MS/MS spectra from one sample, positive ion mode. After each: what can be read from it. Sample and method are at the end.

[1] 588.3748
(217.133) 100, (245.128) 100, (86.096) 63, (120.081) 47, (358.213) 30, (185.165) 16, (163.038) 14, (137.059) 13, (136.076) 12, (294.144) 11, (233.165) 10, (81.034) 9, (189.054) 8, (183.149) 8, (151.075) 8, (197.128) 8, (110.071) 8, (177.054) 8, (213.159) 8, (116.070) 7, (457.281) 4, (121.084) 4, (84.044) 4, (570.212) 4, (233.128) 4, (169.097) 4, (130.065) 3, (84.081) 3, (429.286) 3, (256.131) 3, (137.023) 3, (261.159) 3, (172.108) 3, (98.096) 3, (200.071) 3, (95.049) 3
[M+H]+ of C31H49N5O6; a weak lead is CCC(C)C(NC(=O)C1CCCN1C(=O)C(N)Cc1ccccc1)C(=O)NC(CC(C)C)C(=O)NC(C(=O)O)C(C)C or something close to it. Class: Polypeptides. (p = 0.50). Elutes at 182 s.
Assigned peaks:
  81.034 C5H5O+
  86.096 C5H12N+
  110.071 C5H8N3+
  116.070 C5H10NO2+
  120.081 C8H10N+
  136.076 C8H10NO+
  137.059 C8H9O2+
  151.075 C9H11O2+
  163.038 C9H7O3+
  177.054 C10H9O3+
  183.149 C10H19N2O+
  185.165 C10H21N2O+
  189.054 C11H9O3+
  197.128 C10H17N2O2+
  213.159 C11H21N2O2+
  217.133 C13H17N2O+
  233.165 C14H21N2O+
  245.128 C14H17N2O2+
  294.144 C14H20N3O4+
  358.213 C20H28N3O3+

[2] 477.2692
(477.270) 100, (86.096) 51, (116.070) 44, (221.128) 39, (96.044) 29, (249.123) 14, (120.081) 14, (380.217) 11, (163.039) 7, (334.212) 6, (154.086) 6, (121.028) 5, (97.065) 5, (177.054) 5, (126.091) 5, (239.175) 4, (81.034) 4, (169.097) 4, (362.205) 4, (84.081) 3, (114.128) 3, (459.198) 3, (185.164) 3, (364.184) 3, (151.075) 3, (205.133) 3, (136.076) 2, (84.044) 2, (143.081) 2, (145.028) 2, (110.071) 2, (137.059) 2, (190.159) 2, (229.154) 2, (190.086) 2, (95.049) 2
Tentative composition C24H37N4O6+. (p = 0.80). Elutes at 155 s.
Assigned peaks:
  81.034 C5H5O+
  84.044 C4H6NO+
  84.081 C5H10N+
  86.096 C5H12N+
  96.044 C5H6NO+
  97.065 C6H9O+
  110.071 C5H8N3+
  114.128 C7H16N+
  116.070 C5H10NO2+
  120.081 C8H10N+
  121.028 C7H5O2+
  126.091 C7H12NO+
  136.076 C8H10NO+
  137.059 C8H9O2+
  143.081 C6H11N2O2+
  145.028 C9H5O2+
  151.075 C9H11O2+
  154.086 C8H12NO2+
  163.039 C9H7O3+
  169.097 C8H13N2O2+
  177.054 C10H9O3+
  185.164 C10H21N2O+
  190.159 C13H20N+
  205.133 C12H17N2O+
  221.128 C12H17N2O2+
  229.154 C11H21N2O3+
  239.175 C13H23N2O2+
  249.123 C13H17N2O3+
  334.212 C18H28N3O3+
  362.205 C19H28N3O4+
  364.184 C18H26N3O5+
  380.217 C19H30N3O5+ (loss of C5H7NO)
  477.270 precursor

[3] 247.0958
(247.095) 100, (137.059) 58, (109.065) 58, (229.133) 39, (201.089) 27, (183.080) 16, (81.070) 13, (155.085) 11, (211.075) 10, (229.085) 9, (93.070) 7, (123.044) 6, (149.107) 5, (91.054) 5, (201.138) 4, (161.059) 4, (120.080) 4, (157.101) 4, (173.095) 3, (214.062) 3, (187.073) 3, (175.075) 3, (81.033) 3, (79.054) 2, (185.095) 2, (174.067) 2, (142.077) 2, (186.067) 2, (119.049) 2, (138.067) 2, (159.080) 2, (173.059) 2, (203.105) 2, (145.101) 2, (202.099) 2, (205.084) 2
Ion C14H15O4+, likely [M+H]+ of C14H14O4; structure open. (p = 0.79). Elutes at 167 s.
Assigned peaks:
  81.033 C5H5O+
  81.070 C6H9+
  91.054 C7H7+
  93.070 C7H9+
  109.065 C7H9O+
  123.044 C7H7O2+
  137.059 C8H9O2+
  155.085 C12H11+ (loss of C2H4O4)
  157.101 C12H13+ (loss of C2H2O4)
  161.059 C10H9O2+ (loss of C4H6O2)
  173.095 C12H13O+ (loss of C2H2O3)
  175.075 C11H11O2+ (loss of C3H4O2)
  183.080 C13H11O+ (loss of CH2O2 + H2O)
  211.075 C14H11O2+ (loss of 2 H2O)
  229.085 C14H13O3+ (loss of H2O)
  247.095 precursor

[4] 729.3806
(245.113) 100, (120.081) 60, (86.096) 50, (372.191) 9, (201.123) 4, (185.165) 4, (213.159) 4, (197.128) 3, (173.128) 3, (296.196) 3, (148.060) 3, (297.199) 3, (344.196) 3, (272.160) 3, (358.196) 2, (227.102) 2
Tentative composition C36H53N6O10+. (p = 0.75). Elutes at 185 s.
Assigned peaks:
  86.096 C5H12N+
  120.081 C8H10N+
  185.165 C10H21N2O+
  201.123 C9H17N2O3+
  245.113 C10H17N2O5+
  372.191 C20H26N3O4+

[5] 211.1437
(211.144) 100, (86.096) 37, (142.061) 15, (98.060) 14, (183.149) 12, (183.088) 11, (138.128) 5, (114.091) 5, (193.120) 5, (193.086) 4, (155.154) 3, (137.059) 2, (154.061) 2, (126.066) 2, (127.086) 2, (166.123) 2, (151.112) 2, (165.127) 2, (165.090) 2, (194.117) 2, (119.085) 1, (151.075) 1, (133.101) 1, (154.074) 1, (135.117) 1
[M+H]+ of C11H18N2O2; a weak lead is Cyclo(proline-leucine), CC(C)CC1NC(=O)C2CCCN2C1=O or something close to it. Class: Carboxylic acids and derivatives. (p = 0.60). Elutes at 195 s.
Ranked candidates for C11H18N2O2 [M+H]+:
  Cyclo(proline-leucine), CC(C)CC1NC(=O)C2CCCN2C1=O 18%
  CCCCC1NC(=O)C2CCCN2C1=O 6%
  not listed 76%
Assigned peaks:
  86.096 C5H12N+
  98.060 C5H8NO+
  114.091 C6H12NO+ (loss of C5H7NO)
  127.086 C6H11N2O+ (loss of C5H8O)
  137.059 C8H9O2+ (loss of C3H10N2)
  138.128 C9H16N+ (loss of C2H3NO2)
  151.112 C10H15O+ (loss of CH4N2O)
  155.154 C9H19N2+ (loss of C2O2)
  165.090 C10H13O2+ (loss of CH6N2)
  166.123 C10H16NO+ (loss of CH3NO)
  183.149 C10H19N2O+ (loss of CO)
  194.117 C11H16NO2+ (loss of NH3)
  211.144 precursor

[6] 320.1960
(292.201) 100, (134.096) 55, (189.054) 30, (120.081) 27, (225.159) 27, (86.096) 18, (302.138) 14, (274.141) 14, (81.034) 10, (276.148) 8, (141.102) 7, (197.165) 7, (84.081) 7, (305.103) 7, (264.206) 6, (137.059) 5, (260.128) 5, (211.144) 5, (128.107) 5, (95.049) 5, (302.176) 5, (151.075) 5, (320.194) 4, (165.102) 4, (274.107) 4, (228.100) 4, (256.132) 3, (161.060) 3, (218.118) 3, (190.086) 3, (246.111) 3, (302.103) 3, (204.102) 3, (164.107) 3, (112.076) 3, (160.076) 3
Tentative composition C17H26N3O3+. (p = 0.73). Elutes at 177 s.
Assigned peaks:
  81.034 C5H5O+
  84.081 C5H10N+
  86.096 C5H12N+
  95.049 C6H7O+
  120.081 C8H10N+
  128.107 C7H14NO+
  134.096 C9H12N+
  137.059 C8H9O2+
  141.102 C7H13N2O+
  151.075 C9H11O2+
  165.102 C9H13N2O+
  189.054 C11H9O3+
  197.165 C11H21N2O+
  211.144 C11H19N2O2+
  225.159 C12H21N2O2+ (loss of C5H5NO)
  260.128 C15H18NO3+ (loss of C2H8N2)
  264.206 C15H26N3O+ (loss of C2O2)
  292.201 C16H26N3O2+ (loss of CO)
  320.194 precursor

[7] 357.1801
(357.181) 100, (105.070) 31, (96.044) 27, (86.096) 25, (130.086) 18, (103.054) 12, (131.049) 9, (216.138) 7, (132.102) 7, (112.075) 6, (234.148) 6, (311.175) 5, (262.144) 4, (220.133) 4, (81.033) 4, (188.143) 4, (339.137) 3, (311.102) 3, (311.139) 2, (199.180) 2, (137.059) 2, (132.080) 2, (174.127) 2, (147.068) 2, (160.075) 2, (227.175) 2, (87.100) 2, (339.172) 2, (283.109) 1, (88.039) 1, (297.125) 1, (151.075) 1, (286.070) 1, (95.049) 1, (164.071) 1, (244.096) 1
Tentative composition C20H25N2O4+. This scan alone may not settle the call. (p = 0.80). Elutes at 174 s.
Assigned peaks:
  81.033 C5H5O+
  86.096 C5H12N+
  88.039 C3H6NO2+
  96.044 C5H6NO+
  103.054 C8H7+
  105.070 C8H9+
  112.075 C6H10NO+
  130.086 C6H12NO2+
  131.049 C9H7O+
  132.080 C9H10N+
  132.102 C6H14NO2+
  137.059 C8H9O2+
  151.075 C9H11O2+
  160.075 C10H10NO+
  174.127 C12H16N+
  188.143 C13H18N+
  216.138 C14H18NO+
  220.133 C13H18NO2+
  234.148 C14H20NO2+
  262.144 C15H20NO3+ (loss of C5H5NO)
  311.139 C18H19N2O3+ (loss of C2H6O)
  311.175 C19H23N2O2+ (loss of CH2O2)
  357.181 precursor

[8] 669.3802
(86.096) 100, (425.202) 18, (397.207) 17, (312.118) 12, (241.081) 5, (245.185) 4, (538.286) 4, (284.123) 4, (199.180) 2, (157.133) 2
Ion C31H53N6O10+, likely [M+H]+ of C31H52N6O10; structure open. (p = 0.74). Elutes at 180 s.
Assigned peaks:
  86.096 C5H12N+
  241.081 C10H13N2O5+
  245.185 C12H25N2O3+
  312.118 C13H18N3O6+
  425.202 C19H29N4O7+
  538.286 C25H40N5O8+

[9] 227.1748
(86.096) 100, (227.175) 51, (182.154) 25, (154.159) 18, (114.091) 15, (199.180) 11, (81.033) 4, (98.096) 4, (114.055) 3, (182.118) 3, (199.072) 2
[M+H]+ of C12H22N2O2; a weak lead is Cyclo(L-leucyl-leucyl), CC(C)CC1NC(=O)C(CC(C)C)NC1=O or something close to it. Class: Carboxylic acids and derivatives. (p = 0.50). Elutes at 152 s.
Ranked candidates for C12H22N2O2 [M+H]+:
  Cyclo(L-leucyl-leucyl), CC(C)CC1NC(=O)C(CC(C)C)NC1=O 50%
  Cyclo-(Leu-Ile), CCC(C)C1N=C(O)C(CC(C)C)N=C1O 4%
  not listed 46%
Assigned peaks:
  81.033 C5H5O+
  86.096 C5H12N+
  98.096 C6H12N+
  114.091 C6H12NO+
  154.159 C10H20N+ (loss of C2H3NO2)
  182.154 C11H20NO+ (loss of CH3NO)
  199.180 C11H23N2O+ (loss of CO)
  227.175 precursor

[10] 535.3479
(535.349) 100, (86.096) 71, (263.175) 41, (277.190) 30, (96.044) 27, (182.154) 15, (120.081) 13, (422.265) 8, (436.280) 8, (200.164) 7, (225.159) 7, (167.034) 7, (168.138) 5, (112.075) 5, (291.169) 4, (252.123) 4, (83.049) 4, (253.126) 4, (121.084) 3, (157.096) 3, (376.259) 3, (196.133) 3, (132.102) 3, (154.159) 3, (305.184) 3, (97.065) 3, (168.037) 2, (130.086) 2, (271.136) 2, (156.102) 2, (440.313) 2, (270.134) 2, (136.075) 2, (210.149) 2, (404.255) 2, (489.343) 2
Ion C28H47N4O6+, likely [M+H]+ of C28H46N4O6; structure open. (p = 0.77). Elutes at 195 s.
Assigned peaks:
  83.049 C5H7O+
  86.096 C5H12N+
  96.044 C5H6NO+
  97.065 C6H9O+
  112.075 C6H10NO+
  120.081 C8H10N+
  132.102 C6H14NO2+
  154.159 C10H20N+
  157.096 C7H13N2O2+
  167.034 C8H7O4+
  168.138 C10H18NO+
  182.154 C11H20NO+
  196.133 C11H18NO2+
  200.164 C11H22NO2+
  225.159 C12H21N2O2+
  252.123 C13H18NO4+
  263.175 C15H23N2O2+
  277.190 C16H25N2O2+
  291.169 C16H23N2O3+
  305.184 C17H25N2O3+
  376.259 C21H34N3O3+
  422.265 C22H36N3O5+
  436.280 C23H38N3O5+ (loss of C5H9NO)
  535.349 precursor

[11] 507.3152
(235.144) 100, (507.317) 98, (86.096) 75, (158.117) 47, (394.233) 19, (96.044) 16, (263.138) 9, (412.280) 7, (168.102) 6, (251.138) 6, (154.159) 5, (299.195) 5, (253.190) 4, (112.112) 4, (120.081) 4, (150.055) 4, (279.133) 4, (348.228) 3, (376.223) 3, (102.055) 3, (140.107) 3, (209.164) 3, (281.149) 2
Tentative composition C26H43N4O6+. (p = 0.65). Elutes at 176 s.
Assigned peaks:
  86.096 C5H12N+
  96.044 C5H6NO+
  154.159 C10H20N+
  158.117 C8H16NO2+
  168.102 C9H14NO2+
  235.144 C13H19N2O2+
  251.138 C13H19N2O3+
  253.190 C14H25N2O2+
  263.138 C14H19N2O3+
  299.195 C15H27N2O4+
  394.233 C20H32N3O5+
  412.280 C21H38N3O5+ (loss of C5H5NO)
  507.317 precursor

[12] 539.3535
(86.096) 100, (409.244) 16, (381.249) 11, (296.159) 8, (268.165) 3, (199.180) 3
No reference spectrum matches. Formula: undetermined. Low-mass fragments fit 86.096 C5H12N+. Elutes at 175 s.

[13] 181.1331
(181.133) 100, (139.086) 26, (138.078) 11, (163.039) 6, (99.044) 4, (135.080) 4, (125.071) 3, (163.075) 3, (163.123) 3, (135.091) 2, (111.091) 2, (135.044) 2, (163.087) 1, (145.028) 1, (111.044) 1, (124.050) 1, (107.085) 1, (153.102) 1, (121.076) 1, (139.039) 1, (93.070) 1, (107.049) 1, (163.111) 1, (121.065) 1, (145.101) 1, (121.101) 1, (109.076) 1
Ion C10H17N2O+, likely [M+H]+ of C10H16N2O; structure open. Class: Diazines. (p = 0.81). Elutes at 151 s.
Assigned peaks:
  111.091 C6H11N2+ (loss of C4H6O)
  125.071 C6H9N2O+ (loss of C4H8)
  135.080 C9H11O+ (loss of CH6N2)
  135.091 C8H11N2+ (loss of C2H6O)
  138.078 C7H10N2O+•
  139.086 C7H11N2O+ (loss of C3H6)
  163.123 C10H15N2+ (loss of H2O)
  181.133 precursor

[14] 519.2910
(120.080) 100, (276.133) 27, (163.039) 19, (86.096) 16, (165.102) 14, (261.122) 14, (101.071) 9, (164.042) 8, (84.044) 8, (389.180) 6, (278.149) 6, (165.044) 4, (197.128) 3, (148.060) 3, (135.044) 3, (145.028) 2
Tentative composition C25H39N6O6+. Another ion of the same compound would help confirm this. (p = 0.54). Elutes at 153 s.
Assigned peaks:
  84.044 C4H6NO+
  86.096 C5H12N+
  101.071 C4H9N2O+
  120.080 C8H10N+
  163.039 C9H7O3+
  165.102 C9H13N2O+
  261.122 C14H17N2O3+
  276.133 C14H18N3O3+
  278.149 C14H20N3O3+
  389.180 C19H25N4O5+

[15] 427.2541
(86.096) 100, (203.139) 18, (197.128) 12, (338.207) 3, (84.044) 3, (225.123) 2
Ion C20H35N4O6+, likely [M+H]+ of C20H34N4O6; structure open. Class: Polypeptides. (p = 0.89). Elutes at 158 s.
Assigned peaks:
  86.096 C5H12N+
  197.128 C10H17N2O2+
  203.139 C9H19N2O3+

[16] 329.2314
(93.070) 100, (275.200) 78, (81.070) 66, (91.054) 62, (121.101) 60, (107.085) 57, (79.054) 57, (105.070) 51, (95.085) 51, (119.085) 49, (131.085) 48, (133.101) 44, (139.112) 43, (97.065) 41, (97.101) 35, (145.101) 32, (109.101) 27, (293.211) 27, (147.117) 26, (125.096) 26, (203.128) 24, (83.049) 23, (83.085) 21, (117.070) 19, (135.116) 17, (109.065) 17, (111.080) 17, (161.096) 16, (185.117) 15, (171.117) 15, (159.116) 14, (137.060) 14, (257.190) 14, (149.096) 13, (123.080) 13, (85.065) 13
Ion C18H33O5+, likely [M+H]+ of C18H32O5; structure open. (p = 0.82). Elutes at 191 s.
Assigned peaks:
  79.054 C6H7+
  81.070 C6H9+
  83.049 C5H7O+
  83.085 C6H11+
  85.065 C5H9O+
  91.054 C7H7+
  93.070 C7H9+
  95.085 C7H11+
  97.065 C6H9O+
  97.101 C7H13+
  105.070 C8H9+
  107.085 C8H11+
  109.065 C7H9O+
  109.101 C8H13+
  111.080 C7H11O+
  117.070 C9H9+
  119.085 C9H11+
  121.101 C9H13+
  123.080 C8H11O+
  125.096 C8H13O+
  131.085 C10H11+
  133.101 C10H13+
  135.116 C10H15+
  137.060 C8H9O2+
  139.112 C9H15O+
  145.101 C11H13+
  147.117 C11H15+
  149.096 C10H13O+
  159.116 C12H15+
  161.096 C11H13O+
  171.117 C13H15+
  185.117 C10H17O3+
  203.128 C10H19O4+
  257.190 C18H25O+ (loss of H8O4)
  275.200 C18H27O2+ (loss of 3 H2O)
  293.211 C18H29O3+ (loss of 2 H2O)

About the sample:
Acquired on: Q Exactive
Extract: methanol-water (1:1)
Run type: standard
Method: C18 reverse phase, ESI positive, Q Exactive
Material: coffee stain extract
Study: phase2 1000 teeth
Tags: Teeth, Stains
Accession: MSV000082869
